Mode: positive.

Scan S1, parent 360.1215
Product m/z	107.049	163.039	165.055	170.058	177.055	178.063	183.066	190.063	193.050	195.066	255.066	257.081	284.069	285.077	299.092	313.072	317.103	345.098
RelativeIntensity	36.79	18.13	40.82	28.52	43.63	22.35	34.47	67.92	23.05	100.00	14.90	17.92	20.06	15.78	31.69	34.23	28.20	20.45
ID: Likely calcium adduct ion: CaC13H24N2O7+. Retention time: 9.1 min.

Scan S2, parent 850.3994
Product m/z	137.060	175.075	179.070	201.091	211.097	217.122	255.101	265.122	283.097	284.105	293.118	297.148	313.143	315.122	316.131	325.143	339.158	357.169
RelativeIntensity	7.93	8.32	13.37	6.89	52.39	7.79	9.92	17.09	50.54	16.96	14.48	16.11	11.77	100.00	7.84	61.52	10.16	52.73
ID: Tentative composition C46H60NO14+. Another ion of the same compound would help confirm this. Retention time: 9.1 min.
Assigned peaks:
  137.060 C8H9O2+
  175.075 C11H11O2+
  179.070 C10H11O3+
  201.091 C13H13O2+
  211.097 C11H15O4+
  217.122 C14H17O2+
  255.101 C16H15O3+
  265.122 C18H17O2+
  283.097 C17H15O4+
  284.105 C17H16O4+•
  293.118 C19H17O3+
  297.148 C19H21O3+
  313.143 C19H21O4+
  315.122 C18H19O5+
  325.143 C20H21O4+
  339.158 C21H23O4+
  357.169 C21H25O5+

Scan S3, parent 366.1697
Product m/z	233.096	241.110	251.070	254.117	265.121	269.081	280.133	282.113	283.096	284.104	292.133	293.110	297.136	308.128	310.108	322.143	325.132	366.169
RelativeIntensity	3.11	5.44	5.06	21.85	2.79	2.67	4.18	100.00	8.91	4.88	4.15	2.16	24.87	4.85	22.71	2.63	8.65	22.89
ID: Tentative composition C22H24NO4+. Retention time: 9.1 min.
Assigned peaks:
  251.070 C16H11O3+
  254.117 C16H16NO2+
  280.133 C18H18NO2+ (loss of C4H6O2)
  282.113 C17H16NO3+ (loss of C5H8O)
  283.096 C17H15O4+ (loss of C5H9N)
  292.133 C19H18NO2+ (loss of C3H6O2)
  297.136 C18H19NO3+•
  308.128 C19H18NO3+ (loss of C3H6O)
  310.108 C18H16NO4+ (loss of C4H8)
  366.169 C22H24NO4+ precursor

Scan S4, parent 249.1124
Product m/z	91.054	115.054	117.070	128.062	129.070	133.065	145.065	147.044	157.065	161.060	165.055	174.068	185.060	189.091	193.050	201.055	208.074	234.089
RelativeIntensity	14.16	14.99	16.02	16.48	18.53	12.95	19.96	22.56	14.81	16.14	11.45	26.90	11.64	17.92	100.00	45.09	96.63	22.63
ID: Likely formula C14H16O4 ([M+H]+, ion C14H17O4+). Retention time: 9.1 min.
Assigned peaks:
  91.054 C7H7+
  115.054 C9H7+
  117.070 C9H9+
  128.062 C10H8+•
  129.070 C10H9+
  133.065 C9H9O+
  145.065 C10H9O+
  147.044 C9H7O2+
  157.065 C11H9O+ (loss of C3H8O3)
  161.060 C10H9O2+ (loss of C4H8O2)
  165.055 C9H9O3+ (loss of C5H8O)
  174.068 C11H10O2+•
  185.060 C12H9O2+ (loss of C2H8O2)
  189.091 C12H13O2+ (loss of C2H4O2)
  193.050 C10H9O4+ (loss of C4H8)
  201.055 C12H9O3+ (loss of C2H8O)
  208.074 C11H12O4+•
  234.089 C13H14O4+•

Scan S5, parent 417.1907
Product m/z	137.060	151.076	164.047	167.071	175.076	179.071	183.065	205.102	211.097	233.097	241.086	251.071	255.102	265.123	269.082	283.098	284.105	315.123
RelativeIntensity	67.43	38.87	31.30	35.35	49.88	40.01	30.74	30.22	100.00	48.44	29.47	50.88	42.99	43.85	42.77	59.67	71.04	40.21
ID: Likely formula C23H28O7 ([M+H]+, ion C23H29O7+). Retention time: 9.1 min.
Ranked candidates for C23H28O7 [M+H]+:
  C=CCC12C=C(OC)C(OC(C)=O)C(OC)(C1=O)C(c1ccc(O)c(OC)c1)C2C, p=0.14
  none of these, p=0.86
Assigned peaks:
  137.060 C8H9O2+
  151.076 C9H11O2+
  164.047 C9H8O3+•
  167.071 C9H11O3+
  175.076 C11H11O2+
  179.071 C10H11O3+
  183.065 C9H11O4+
  205.102 C16H13+
  211.097 C11H15O4+
  241.086 C15H13O3+
  255.102 C16H15O3+
  265.123 C18H17O2+
  269.082 C16H13O4+
  284.105 C17H16O4+•

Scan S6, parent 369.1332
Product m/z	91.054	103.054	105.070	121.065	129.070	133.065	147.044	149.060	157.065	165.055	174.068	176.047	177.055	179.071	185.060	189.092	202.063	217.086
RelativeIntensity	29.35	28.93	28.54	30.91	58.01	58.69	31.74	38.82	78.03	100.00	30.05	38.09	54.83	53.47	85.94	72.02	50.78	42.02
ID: Likely formula C21H20O6 ([M+H]+, ion C21H21O6+). Retention time: 9.1 min.
Assigned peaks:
  91.054 C7H7+
  103.054 C8H7+
  105.070 C8H9+
  121.065 C8H9O+
  129.070 C10H9+
  133.065 C9H9O+
  147.044 C9H7O2+
  149.060 C9H9O2+
  157.065 C11H9O+
  165.055 C9H9O3+
  174.068 C11H10O2+•
  176.047 C10H8O3+•
  177.055 C10H9O3+
  179.071 C10H11O3+
  185.060 C12H9O2+
  189.092 C12H13O2+
  202.063 C12H10O3+•
  217.086 C13H13O3+

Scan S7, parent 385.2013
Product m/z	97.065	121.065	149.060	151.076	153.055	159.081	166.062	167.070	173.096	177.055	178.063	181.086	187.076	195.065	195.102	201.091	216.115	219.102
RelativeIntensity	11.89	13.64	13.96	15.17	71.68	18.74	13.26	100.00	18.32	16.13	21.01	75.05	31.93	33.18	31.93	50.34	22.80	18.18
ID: Tentative composition C23H29O5+. Retention time: 9.1 min.
Assigned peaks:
  97.065 C6H9O+
  121.065 C8H9O+
  149.060 C9H9O2+
  151.076 C9H11O2+
  153.055 C8H9O3+
  159.081 C11H11O+
  166.062 C9H10O3+•
  167.070 C9H11O3+
  173.096 C12H13O+
  177.055 C10H9O3+
  178.063 C10H10O3+•
  181.086 C10H13O3+
  187.076 C12H11O2+
  195.065 C10H11O4+
  195.102 C11H15O3+
  201.091 C13H13O2+
  216.115 C14H16O2+•
  219.102 C13H15O3+

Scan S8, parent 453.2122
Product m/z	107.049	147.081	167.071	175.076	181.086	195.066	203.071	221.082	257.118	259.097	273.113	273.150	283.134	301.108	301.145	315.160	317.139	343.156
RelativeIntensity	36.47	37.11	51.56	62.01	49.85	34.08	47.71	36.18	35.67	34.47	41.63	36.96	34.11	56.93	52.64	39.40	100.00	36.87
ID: Tentative composition C23H33O9+. Retention time: 9.1 min.
Assigned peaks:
  107.049 C7H7O+
  147.081 C10H11O+
  167.071 C9H11O3+
  175.076 C11H11O2+
  181.086 C10H13O3+
  195.066 C10H11O4+
  203.071 C12H11O3+
  221.082 C12H13O4+

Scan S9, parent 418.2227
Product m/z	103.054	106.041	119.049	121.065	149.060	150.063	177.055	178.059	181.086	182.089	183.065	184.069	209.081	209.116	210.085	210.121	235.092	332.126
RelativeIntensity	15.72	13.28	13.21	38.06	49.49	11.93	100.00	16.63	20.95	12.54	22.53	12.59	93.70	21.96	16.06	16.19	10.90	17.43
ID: Tentative composition C23H32NO6+. Retention time: 9.2 min.
Assigned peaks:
  103.054 C8H7+
  106.041 C7H6O+•
  119.049 C8H7O+
  121.065 C8H9O+
  149.060 C9H9O2+
  177.055 C10H9O3+
  181.086 C10H13O3+
  183.065 C9H11O4+
  209.081 C11H13O4+
  209.116 C12H17O3+
  332.126 C18H20O6+•

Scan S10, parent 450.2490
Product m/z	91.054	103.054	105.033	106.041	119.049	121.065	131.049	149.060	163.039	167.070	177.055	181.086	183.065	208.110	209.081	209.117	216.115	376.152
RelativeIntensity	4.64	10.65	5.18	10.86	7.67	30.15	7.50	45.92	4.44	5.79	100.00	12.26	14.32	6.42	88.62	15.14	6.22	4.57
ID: Tentative composition C24H36NO7+. Retention time: 9.2 min.
Assigned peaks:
  91.054 C7H7+
  103.054 C8H7+
  105.033 C7H5O+
  106.041 C7H6O+•
  119.049 C8H7O+
  121.065 C8H9O+
  131.049 C9H7O+
  149.060 C9H9O2+
  163.039 C9H7O3+
  167.070 C9H11O3+
  177.055 C10H9O3+
  181.086 C10H13O3+
  183.065 C9H11O4+
  209.081 C11H13O4+
  209.117 C12H17O3+

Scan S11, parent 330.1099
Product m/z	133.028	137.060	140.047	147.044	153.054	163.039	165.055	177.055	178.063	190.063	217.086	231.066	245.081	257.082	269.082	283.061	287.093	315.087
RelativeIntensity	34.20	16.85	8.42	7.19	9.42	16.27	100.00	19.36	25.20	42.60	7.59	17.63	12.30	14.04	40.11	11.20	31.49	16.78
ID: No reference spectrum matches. Candidate ion formulas, none certain: C14H21NO6P+ 0.68. Assuming C14H21NO6P+: peaks explained: 217.086 C13H13O3+, 190.063 C7H13NO3P+, 178.063 C6H13NO3P+, 177.055 C10H9O3+, 165.055 C9H9O3+, 163.039 C9H7O3+, 153.054 C8H9O3+, 147.044 C9H7O2+, 140.047 C3H11NO3P+, 137.060 C8H9O2+, 133.028 C8H5O2+. Retention time: 9.2 min.

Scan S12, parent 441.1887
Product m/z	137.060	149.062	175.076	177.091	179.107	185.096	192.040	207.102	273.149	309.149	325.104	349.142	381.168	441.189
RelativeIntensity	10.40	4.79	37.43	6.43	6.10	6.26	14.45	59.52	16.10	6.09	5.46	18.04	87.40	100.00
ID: Tentative composition C23H30NaO7+. Retention time: 9.2 min.
Assigned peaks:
  137.060 C8H9O2+
  175.076 C11H11O2+
  177.091 C11H13O2+
  179.107 C11H15O2+
  185.096 C13H13O+
  192.040 C8H9NaO4+•
  207.102 C12H15O3+
  309.149 C20H21O3+
  325.104 C17H18NaO5+
  349.142 C22H21O4+ (loss of CH9NaO3)
  381.168 C23H25O5+ (loss of H5NaO2)
  441.189 C23H30NaO7+ precursor

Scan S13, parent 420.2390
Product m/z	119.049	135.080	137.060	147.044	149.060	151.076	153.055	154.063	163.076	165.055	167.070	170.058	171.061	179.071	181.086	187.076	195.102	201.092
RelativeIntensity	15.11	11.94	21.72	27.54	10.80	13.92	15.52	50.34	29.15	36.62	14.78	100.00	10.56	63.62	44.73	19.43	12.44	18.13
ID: Tentative composition C23H34NO6+. Retention time: 9.4 min.
Assigned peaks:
  119.049 C8H7O+
  135.080 C9H11O+
  137.060 C8H9O2+
  147.044 C9H7O2+
  149.060 C9H9O2+
  151.076 C9H11O2+
  153.055 C8H9O3+
  154.063 C8H10O3+•
  163.076 C10H11O2+
  165.055 C9H9O3+
  167.070 C9H11O3+
  170.058 C8H10O4+•
  179.071 C10H11O3+
  181.086 C10H13O3+
  187.076 C12H11O2+
  195.102 C11H15O3+
  201.092 C13H13O2+

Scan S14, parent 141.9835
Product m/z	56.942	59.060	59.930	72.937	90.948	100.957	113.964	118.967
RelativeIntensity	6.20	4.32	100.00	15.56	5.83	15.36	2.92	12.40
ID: Reads as inorganic or metal-containing ion. Retention time: 9.4 min.

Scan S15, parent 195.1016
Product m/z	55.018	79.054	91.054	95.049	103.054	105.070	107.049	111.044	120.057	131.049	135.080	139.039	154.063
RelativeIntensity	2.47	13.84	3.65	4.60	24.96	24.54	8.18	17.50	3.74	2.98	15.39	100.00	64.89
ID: The ion is C11H15O3+. Class: Phenols. Retention time: 9.4 min.
Assigned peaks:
  79.054 C6H7+
  95.049 C6H7O+
  103.054 C8H7+ (loss of C3H8O3)
  105.070 C8H9+ (loss of C3H6O3)
  107.049 C7H7O+ (loss of C4H8O2)
  111.044 C6H7O2+ (loss of C5H8O)
  135.080 C9H11O+ (loss of C2H4O2)
  139.039 C7H7O3+ (loss of C4H8)
  154.063 C8H10O3+•

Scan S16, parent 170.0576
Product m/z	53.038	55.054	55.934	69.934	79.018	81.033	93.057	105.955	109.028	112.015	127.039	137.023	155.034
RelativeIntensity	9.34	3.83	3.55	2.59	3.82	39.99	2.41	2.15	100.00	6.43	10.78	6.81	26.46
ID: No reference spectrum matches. Candidate ion formulas, none certain: C4H13NO4P+ 0.34. Low-mass fragments fit 155.034 C7H7O4+, 127.039 C6H7O3+, 109.028 C6H5O2+, 81.033 C5H5O+, 53.038 C4H5+. Retention time: 9.5 min.

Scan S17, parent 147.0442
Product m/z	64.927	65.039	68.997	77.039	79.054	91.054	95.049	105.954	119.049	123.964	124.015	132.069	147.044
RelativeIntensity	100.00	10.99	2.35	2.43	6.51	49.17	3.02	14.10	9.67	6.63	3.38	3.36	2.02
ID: The ion is C9H7O2+. Possibly formed in the source. Some main peaks are unassigned, so the spectrum may be mixed. Retention time: 9.5 min.

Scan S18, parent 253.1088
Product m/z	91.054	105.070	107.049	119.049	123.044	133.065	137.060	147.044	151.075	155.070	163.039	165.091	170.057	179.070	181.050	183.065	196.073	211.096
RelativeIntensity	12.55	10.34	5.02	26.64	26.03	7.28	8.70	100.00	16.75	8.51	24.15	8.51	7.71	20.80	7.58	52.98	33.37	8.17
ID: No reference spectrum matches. No confident formula. Low-mass fragments fit 165.091 C10H13O2+, 155.070 C8H11O3+, 151.075 C9H11O2+, 137.060 C8H9O2+, 123.044 C7H7O2+, 107.049 C7H7O+, 105.070 C8H9+, 91.054 C7H7+. Retention time: 9.6 min.

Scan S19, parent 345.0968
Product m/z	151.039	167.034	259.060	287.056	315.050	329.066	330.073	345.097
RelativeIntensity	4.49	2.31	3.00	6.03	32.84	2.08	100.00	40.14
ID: Tentatively Pachypodol, COc1cc(O)c2c(=O)c(OC)c(-c3ccc(O)c(OC)c3)oc2c1 (C18H16O7, [M+H]+). Class: Flavonoids. Retention time: 9.6 min.
Ranked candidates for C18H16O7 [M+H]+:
  Pachypodol, COc1cc(O)c2c(=O)c(OC)c(-c3ccc(O)c(OC)c3)oc2c1, p=0.51
  Ayanin, COc1cc(O)c2c(=O)c(OC)c(-c3ccc(OC)c(O)c3)oc2c1, p=0.11
  none of these, p=0.38
Assigned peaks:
  151.039 C8H7O3+
  287.056 C15H11O6+ (loss of C3H6O)
  315.050 C16H11O7+ (loss of C2H6)
  330.073 C17H14O7+•
  345.097 C18H17O7+ precursor

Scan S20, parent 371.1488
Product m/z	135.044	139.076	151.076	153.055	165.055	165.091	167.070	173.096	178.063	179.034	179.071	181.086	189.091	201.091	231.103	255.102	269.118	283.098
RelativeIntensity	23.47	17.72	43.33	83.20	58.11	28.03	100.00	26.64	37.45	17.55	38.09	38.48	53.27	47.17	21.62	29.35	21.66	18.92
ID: Tentative composition C21H23O6+. Retention time: 9.6 min.
Assigned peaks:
  135.044 C8H7O2+
  139.076 C8H11O2+
  151.076 C9H11O2+
  153.055 C8H9O3+
  165.055 C9H9O3+
  165.091 C10H13O2+
  167.070 C9H11O3+
  173.096 C12H13O+
  178.063 C10H10O3+•
  179.034 C9H7O4+
  179.071 C10H11O3+
  181.086 C10H13O3+
  189.091 C12H13O2+
  201.091 C13H13O2+

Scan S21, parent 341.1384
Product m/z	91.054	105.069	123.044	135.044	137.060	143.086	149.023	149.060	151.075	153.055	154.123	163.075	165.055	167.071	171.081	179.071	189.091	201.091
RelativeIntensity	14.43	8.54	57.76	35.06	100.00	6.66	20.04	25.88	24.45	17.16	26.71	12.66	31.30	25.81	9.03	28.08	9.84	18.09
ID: Tentative composition C20H21O5+. Retention time: 9.6 min.
Assigned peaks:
  91.054 C7H7+
  105.069 C8H9+
  123.044 C7H7O2+
  135.044 C8H7O2+
  137.060 C8H9O2+
  143.086 C11H11+
  149.023 C8H5O3+
  149.060 C9H9O2+
  151.075 C9H11O2+
  153.055 C8H9O3+
  163.075 C10H11O2+
  165.055 C9H9O3+
  167.071 C9H11O3+
  171.081 C12H11O+
  179.071 C10H11O3+
  189.091 C12H13O2+
  201.091 C13H13O2+

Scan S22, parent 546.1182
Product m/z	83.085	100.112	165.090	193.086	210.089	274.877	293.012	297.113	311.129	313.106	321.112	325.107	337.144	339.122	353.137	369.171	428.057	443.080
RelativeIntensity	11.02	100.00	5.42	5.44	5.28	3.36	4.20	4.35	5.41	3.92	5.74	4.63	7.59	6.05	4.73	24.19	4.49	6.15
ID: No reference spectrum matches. No confident formula. Low-mass fragments fit 100.112 C6H14N+, 83.085 C6H11+. Retention time: 9.6 min.

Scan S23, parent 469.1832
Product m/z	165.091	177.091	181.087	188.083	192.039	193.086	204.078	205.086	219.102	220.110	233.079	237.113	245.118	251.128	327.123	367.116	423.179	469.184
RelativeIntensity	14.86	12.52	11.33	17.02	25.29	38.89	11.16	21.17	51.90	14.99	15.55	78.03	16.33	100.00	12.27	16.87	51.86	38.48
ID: Tentative composition C24H30NaO8+. Retention time: 9.6 min.
Assigned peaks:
  165.091 C10H13O2+
  177.091 C11H13O2+
  181.087 C10H13O3+
  188.083 C12H12O2+•
  192.039 C8H9NaO4+•
  193.086 C11H13O3+
  204.078 C12H12O3+•
  205.086 C12H13O3+
  219.102 C13H15O3+
  220.110 C13H16O3+•
  233.079 C11H14NaO4+
  237.113 C13H17O4+
  245.118 C15H17O3+
  251.128 C14H19O4+
  327.123 C19H19O5+
  367.116 C19H20NaO6+
  469.184 C24H30NaO8+ precursor

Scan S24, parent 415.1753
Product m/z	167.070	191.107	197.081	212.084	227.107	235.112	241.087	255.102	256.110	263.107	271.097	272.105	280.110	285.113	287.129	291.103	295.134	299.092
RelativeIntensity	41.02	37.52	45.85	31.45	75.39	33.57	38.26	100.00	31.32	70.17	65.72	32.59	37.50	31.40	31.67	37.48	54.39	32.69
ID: Likely formula C23H26O7 ([M+H]+, ion C23H27O7+). Retention time: 9.7 min.
Assigned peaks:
  167.070 C9H11O3+
  191.107 C12H15O2+
  197.081 C10H13O4+
  212.084 C14H12O2+•
  227.107 C15H15O2+
  235.112 C17H15O+
  241.087 C15H13O3+
  255.102 C16H15O3+
  256.110 C16H16O3+•
  263.107 C18H15O2+
  280.110 C18H16O3+•
  299.092 C17H15O5+

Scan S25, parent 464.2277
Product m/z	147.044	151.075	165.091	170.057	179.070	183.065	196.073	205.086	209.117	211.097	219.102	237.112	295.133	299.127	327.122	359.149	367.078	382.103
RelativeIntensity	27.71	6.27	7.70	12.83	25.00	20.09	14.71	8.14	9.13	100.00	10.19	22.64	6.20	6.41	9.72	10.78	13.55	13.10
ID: Tentative composition C24H34NO8+. Retention time: 9.7 min.
Ranked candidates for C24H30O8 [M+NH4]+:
  Desaspidin, CCCC(=O)C1=C(O)C(Cc2c(OC)cc(O)c(C(=O)CCC)c2O)=C(O)C(C)(C)C1=O, p=0.10
  Flavaspidic acid, CCCC(=O)C1=C(O)C(Cc2c(O)c(C)c(O)c(C(=O)CCC)c2O)=C(O)C(C)(C)C1=O, p=0.06
  none of these, p=0.84
Assigned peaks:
  147.044 C9H7O2+
  151.075 C9H11O2+
  165.091 C10H13O2+
  170.057 C8H10O4+•
  179.070 C10H11O3+
  183.065 C9H11O4+
  196.073 C10H12O4+•
  205.086 C12H13O3+
  209.117 C12H17O3+
  211.097 C11H15O4+
  219.102 C13H15O3+
  237.112 C13H17O4+
  299.127 C18H19O4+
  359.149 C20H23O6+

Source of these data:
Source: Piper
Acquired on: Orbitrap ID-X
Preparation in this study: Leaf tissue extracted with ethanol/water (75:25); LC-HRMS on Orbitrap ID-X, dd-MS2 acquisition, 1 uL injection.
Study design: Twenty-seven Piper species were profiled by untargeted LC-HRMS to survey their chemistry, especially alkaloids. Leaf extracts were analysed in data-dependent acquisition mode. Each run is a different species.
Method: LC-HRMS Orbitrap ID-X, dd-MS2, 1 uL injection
Extract: ethanol/water 75:25
Material: leaf
Data set: Piper Plants LC-HRMS Screening
Keywords: Piper, Plants, DDA Acquisition, Alkaloids
Repository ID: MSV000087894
